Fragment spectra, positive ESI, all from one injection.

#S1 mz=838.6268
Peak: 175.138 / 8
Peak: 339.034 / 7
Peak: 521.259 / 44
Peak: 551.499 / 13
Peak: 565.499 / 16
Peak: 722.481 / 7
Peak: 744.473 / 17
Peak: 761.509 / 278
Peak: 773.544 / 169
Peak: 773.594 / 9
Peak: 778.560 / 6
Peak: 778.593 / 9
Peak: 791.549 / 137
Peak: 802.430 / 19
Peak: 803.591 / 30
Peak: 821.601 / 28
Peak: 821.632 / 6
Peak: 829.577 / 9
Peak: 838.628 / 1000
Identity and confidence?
Precursor loses NH3 to 821.601, H2O + NH3 to 803.591. Eluted at 575 s.

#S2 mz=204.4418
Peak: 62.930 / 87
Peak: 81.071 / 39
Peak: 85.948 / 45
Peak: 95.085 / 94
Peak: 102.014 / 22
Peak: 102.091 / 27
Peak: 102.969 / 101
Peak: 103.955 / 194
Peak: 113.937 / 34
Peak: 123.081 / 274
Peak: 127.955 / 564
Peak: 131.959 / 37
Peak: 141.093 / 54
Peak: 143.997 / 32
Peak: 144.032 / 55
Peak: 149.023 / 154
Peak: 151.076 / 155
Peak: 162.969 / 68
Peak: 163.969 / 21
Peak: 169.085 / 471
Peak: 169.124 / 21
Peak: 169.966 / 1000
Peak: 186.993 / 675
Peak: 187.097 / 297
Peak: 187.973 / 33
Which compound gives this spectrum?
No confident match or formula. Eluted at 600 s.

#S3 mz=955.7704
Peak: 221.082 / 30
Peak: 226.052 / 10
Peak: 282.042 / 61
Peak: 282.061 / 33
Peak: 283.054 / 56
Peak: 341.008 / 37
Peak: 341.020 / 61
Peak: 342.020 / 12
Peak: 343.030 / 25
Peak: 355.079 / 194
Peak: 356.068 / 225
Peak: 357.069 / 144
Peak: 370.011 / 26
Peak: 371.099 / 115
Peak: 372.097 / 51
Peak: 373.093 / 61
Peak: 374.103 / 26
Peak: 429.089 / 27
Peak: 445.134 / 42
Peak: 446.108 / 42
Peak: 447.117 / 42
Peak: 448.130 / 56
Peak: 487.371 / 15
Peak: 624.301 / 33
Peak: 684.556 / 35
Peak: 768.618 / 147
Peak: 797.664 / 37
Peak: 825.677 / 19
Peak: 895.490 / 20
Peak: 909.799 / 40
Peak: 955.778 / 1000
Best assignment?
Ion formula probably C63H103O6+. Another ion of the same compound would help confirm this. Eluted at 607 s.

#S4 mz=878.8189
Peak: 521.440 / 9
Peak: 549.496 / 14
Peak: 551.505 / 22 C35H67O4+
Peak: 563.499 / 7
Peak: 577.523 / 154 C37H69O4+
Peak: 577.570 / 16
Peak: 579.540 / 211
Peak: 591.529 / 15 C38H71O4+
Peak: 593.541 / 8
Peak: 605.553 / 164 C39H73O4+
Peak: 607.557 / 49
Peak: 607.586 / 20
Peak: 619.555 / 7
Peak: 633.581 / 21 C41H77O4+
Peak: 647.598 / 10 C42H79O4+
Peak: 878.815 / 1000 C55H108NO6+ (precursor)
What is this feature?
The ion is C55H108NO6+. Class: Glycerolipids. (p = 1.00). Eluted at 649 s.

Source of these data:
Organism or sample type: Mus musculus
Run type: standard
Material: lipid standards
Strain: C57BL/6
Study: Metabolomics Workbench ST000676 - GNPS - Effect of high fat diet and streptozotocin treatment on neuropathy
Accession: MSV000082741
